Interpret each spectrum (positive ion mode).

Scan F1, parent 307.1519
- 307.152;1.00 = C15H24NaO5+ (precursor)
- 193.084;0.46 = C9H14NaO3+
- 123.042;0.13 = C5H8NaO2+
- 123.080;0.06
- 289.144;0.06
- 289.180;0.05
- 207.100;0.04 = C10H16NaO3+
- 139.075;0.04 = C8H11O2+
- 121.101;0.04
- 95.086;0.04 = C7H11+
- 249.146;0.04 = C13H22NaO3+ (loss of C2H2O2)
- 109.065;0.04 = C7H9O+
- 119.086;0.04 = C9H11+
- 107.086;0.04 = C8H11+
Call: Ion C15H24NaO5+, likely [M+Na]+ of C15H24O5; structure open. (p = 0.79). Eluted at 7.6 min.

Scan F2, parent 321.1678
- 321.167;1.00 = C16H26NaO5+ (precursor)
- 207.099;0.26 = C10H16NaO3+
- 303.159;0.10
- 123.080;0.09
- 109.065;0.06 = C7H9O+
- 123.042;0.06 = C5H8NaO2+
- 261.147;0.06
- 275.164;0.06
- 109.101;0.05 = C8H13+
- 257.153;0.05
- 119.085;0.05 = C9H11+
- 121.101;0.05
- 95.085;0.05 = C7H11+
- 177.091;0.05 = C11H13O2+
Call: Best ion formula, uncertain: C16H26NaO5+. This ion alone may not settle the call. (p = 0.69). Eluted at 7.7 min.

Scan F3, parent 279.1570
- 279.157;1.00 = C14H24NaO4+ (precursor)
- 219.057;0.21
- 165.089;0.14 = C8H14NaO2+
- 123.080;0.10
- 123.042;0.09 = C5H8NaO2+
- 261.149;0.07
- 121.101;0.07
- 107.085;0.07 = C8H11+
- 172.956;0.06
- 109.101;0.06 = C8H13+
- 216.982;0.06
- 137.096;0.05
- 109.065;0.05 = C7H9O+
- 95.085;0.05 = C7H11+
Call: Best ion formula, uncertain: C14H24NaO4+. This ion alone may not settle the call. (p = 0.77). Eluted at 7.9 min.

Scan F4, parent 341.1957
- 97.065;1.00 = C6H9O+
- 123.080;0.73
- 137.057;0.63
- 123.042;0.57
- 115.075;0.49 = C6H11O2+
- 109.065;0.45 = C7H9O+
- 109.101;0.40 = C8H13+
- 95.086;0.33 = C7H11+
- 121.101;0.31
- 137.096;0.30
- 121.063;0.29
- 113.060;0.28 = C6H9O2+
- 111.080;0.28 = C7H11O+
- 107.085;0.27 = C8H11+
Call: Best ion formula, uncertain: C18H29O6+. (p = 0.80). Eluted at 7.6 min.

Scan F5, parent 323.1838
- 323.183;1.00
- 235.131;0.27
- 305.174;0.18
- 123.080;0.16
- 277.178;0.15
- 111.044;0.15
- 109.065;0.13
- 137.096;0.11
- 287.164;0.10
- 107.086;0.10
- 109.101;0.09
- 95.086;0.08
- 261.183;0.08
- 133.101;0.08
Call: Mass differences fit H2O to 305.174, 2 H2O to 287.164, CH2O2 to 277.178. By mass alone: 111.044 C6H7O2+, 109.101 C8H13+, 109.065 C7H9O+, 107.086 C8H11+, 95.086 C7H11+. Eluted at 7.8 min.

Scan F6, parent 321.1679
- 321.167;1.00 = C16H26NaO5+ (precursor)
- 207.099;0.20 = C10H16NaO3+
- 123.042;0.10 = C5H8NaO2+
- 123.080;0.09
- 303.158;0.09
- 261.147;0.08 = C14H22NaO3+ (loss of C2H4O2)
- 95.086;0.07 = C7H11+
- 109.065;0.07 = C7H9O+
- 275.164;0.06
- 107.085;0.06 = C8H11+
- 111.044;0.05 = C6H7O2+
- 221.115;0.05 = C11H18NaO3+
- 109.101;0.05 = C8H13+
- 121.101;0.05
Call: Best ion formula, uncertain: C16H26NaO5+. This ion alone may not settle the call. (p = 0.68). Eluted at 7.9 min.

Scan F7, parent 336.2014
- 97.065;1.00 = C6H9O+
- 95.085;0.57 = C7H11+
- 101.060;0.55 = C5H9O2+
- 131.070;0.48 = C6H11O3+
- 85.065;0.35 = C5H9O+
- 123.080;0.32
- 99.044;0.28 = C5H7O2+
- 115.075;0.24 = C6H11O2+
- 111.080;0.17 = C7H11O+
- 141.091;0.16 = C8H13O2+
- 109.101;0.12 = C8H13+
- 79.054;0.11 = C6H7+
- 113.060;0.10 = C6H9O2+
- 137.096;0.09
Call: Ion C15H30NO7+, likely [M+NH4]+ of C15H26O7; structure open. (p = 0.81). Eluted at 7.6 min.

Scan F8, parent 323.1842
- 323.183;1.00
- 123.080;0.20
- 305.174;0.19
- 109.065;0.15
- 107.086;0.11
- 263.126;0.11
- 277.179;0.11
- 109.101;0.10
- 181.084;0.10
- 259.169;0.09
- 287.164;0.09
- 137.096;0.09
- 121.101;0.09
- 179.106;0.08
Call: Mass differences fit H2O to 305.174, 2 H2O to 287.164, CH2O2 to 277.179, CH2O2 + H2O to 259.169. Tentative formulas, best first: C18H27O5+, score 0.72. If right, neutral C18H26O5, [M+H]+. Under C18H27O5+: fragments: 305.174 C18H25O4+, 287.164 C18H23O3+, 259.169 C17H23O2+, 179.106 C11H15O2+, 109.101 C8H13+, 109.065 C7H9O+, 107.086 C8H11+. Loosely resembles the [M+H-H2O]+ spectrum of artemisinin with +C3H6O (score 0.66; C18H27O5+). Eluted at 7.6 min.

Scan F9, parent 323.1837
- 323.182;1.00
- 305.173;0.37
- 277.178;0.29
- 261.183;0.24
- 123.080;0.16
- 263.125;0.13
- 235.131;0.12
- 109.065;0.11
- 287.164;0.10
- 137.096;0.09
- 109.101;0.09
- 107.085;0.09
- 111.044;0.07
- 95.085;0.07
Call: Mass differences fit H2O to 305.173, 2 H2O to 287.164, CH2O2 to 277.178. By mass alone: 111.044 C6H7O2+, 109.101 C8H13+, 109.065 C7H9O+, 107.085 C8H11+, 95.085 C7H11+. Tentative formulas, best first: C16H28NaO5+, score 0.18. Eluted at 7.7 min.

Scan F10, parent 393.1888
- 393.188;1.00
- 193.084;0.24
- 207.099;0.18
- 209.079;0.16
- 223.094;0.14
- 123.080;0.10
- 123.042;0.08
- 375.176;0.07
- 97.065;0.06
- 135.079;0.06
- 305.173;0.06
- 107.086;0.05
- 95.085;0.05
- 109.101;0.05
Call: By mass alone: 109.101 C8H13+, 107.086 C8H11+, 97.065 C6H9O+, 95.085 C7H11+. Tentative formulas, best first: C19H30NaO7+, score 0.11. Eluted at 7.7 min.

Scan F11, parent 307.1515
- 307.152;1.00 = C15H24NaO5+ (precursor)
- 193.083;0.53 = C9H14NaO3+
- 123.042;0.17 = C5H8NaO2+
- 207.099;0.05 = C10H16NaO3+
- 249.146;0.04 = C13H22NaO3+ (loss of C2H2O2)
- 123.080;0.04
- 111.080;0.04 = C7H11O+
- 165.052;0.03 = C7H10NaO3+
- 235.094;0.03 = C11H16NaO4+ (loss of C4H8O)
- 137.058;0.03 = C6H10NaO2+
- 109.065;0.03 = C7H9O+
- 289.143;0.02
- 289.180;0.02
- 150.065;0.02
Call: Ion C15H24NaO5+, likely [M+Na]+ of C15H24O5; structure open. (p = 0.79). Eluted at 7.7 min.

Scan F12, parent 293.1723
- 293.172;1.00 = C15H26NaO4+ (precursor)
- 205.156;0.43 = C12H22NaO+ (loss of C3H4O3)
- 275.162;0.32 = C15H24NaO3+ (loss of H2O)
- 231.172;0.15 = C14H24NaO+ (loss of CH2O3)
- 247.167;0.09 = C14H24NaO2+ (loss of CH2O2)
- 123.080;0.07
- 111.005;0.05 = C3H4NaO3+
- 113.060;0.04 = C6H9O2+
- 137.058;0.03 = C6H10NaO2+
- 121.101;0.03
- 165.091;0.03 = C10H13O2+
- 257.154;0.03
- 107.086;0.03 = C8H11+
- 109.101;0.03 = C8H13+
Call: Ion C15H26NaO4+, likely [M+Na]+ of C15H26O4; structure open. (p = 0.80). Eluted at 7.9 min.

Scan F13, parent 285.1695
- 101.060;1.00 = C5H9O2+
- 107.085;0.73 = C8H11+
- 127.075;0.64 = C7H11O2+
- 125.096;0.62 = C8H13O+
- 99.044;0.60 = C5H7O2+
- 97.065;0.59 = C6H9O+
- 123.080;0.56
- 109.065;0.48 = C7H9O+
- 167.107;0.43 = C10H15O2+
- 99.080;0.39 = C6H11O+
- 81.070;0.36 = C6H9+
- 113.060;0.31 = C6H9O2+
- 189.127;0.30 = C13H17O+ (loss of C2H8O4)
- 232.141;0.30
Call: Ion C15H25O5+, likely [M+H]+ of C15H24O5; structure open. (p = 0.72). Eluted at 7.7 min.

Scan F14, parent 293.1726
- 293.172;1.00 = C15H26NaO4+ (precursor)
- 275.162;0.22 = C15H24NaO3+ (loss of H2O)
- 205.156;0.21 = C12H22NaO+ (loss of C3H4O3)
- 123.080;0.13
- 109.101;0.08 = C8H13+
- 247.168;0.07
- 231.172;0.06 = C14H24NaO+ (loss of CH2O3)
- 107.086;0.06 = C8H11+
- 121.101;0.05
- 119.086;0.05 = C9H11+
- 133.101;0.05
- 109.065;0.05 = C7H9O+
- 159.117;0.04 = C12H15+
- 137.096;0.04
Call: Ion C15H26NaO4+, likely [M+Na]+ of C15H26O4; structure open. A better scan would help confirm this. (p = 0.75). Eluted at 7.7 min.

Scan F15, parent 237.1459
- 237.146;1.00 = C12H22NaO3+ (precursor)
- 121.101;0.18
- 177.127;0.18 = C12H17O+ (loss of H5NaO2)
- 95.085;0.16 = C7H11+
- 109.101;0.15 = C8H13+
- 107.085;0.12 = C8H11+
- 177.164;0.10
- 159.117;0.10 = C12H15+ (loss of H7NaO3)
- 195.174;0.10
- 195.138;0.10 = C12H19O2+ (loss of H3NaO)
- 161.132;0.09 = C12H17+ (loss of H5NaO3)
- 149.132;0.08 = C11H17+ (loss of CH5NaO3)
- 123.080;0.08
- 81.070;0.08 = C6H9+
Call: Ion C12H22NaO3+, likely [M+Na]+ of C12H22O3; structure open. This ion alone may not settle the call. (p = 0.83). Eluted at 7.8 min.

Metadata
Source given for the study: environmental samples
MS platform: Q Exactive
Extract: solid phase extraction (PPL), methanol
Material: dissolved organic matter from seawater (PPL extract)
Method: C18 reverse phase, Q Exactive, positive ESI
Project: Lab ETNP 2017 and 2018
Keywords: DOM, marine metabolomes
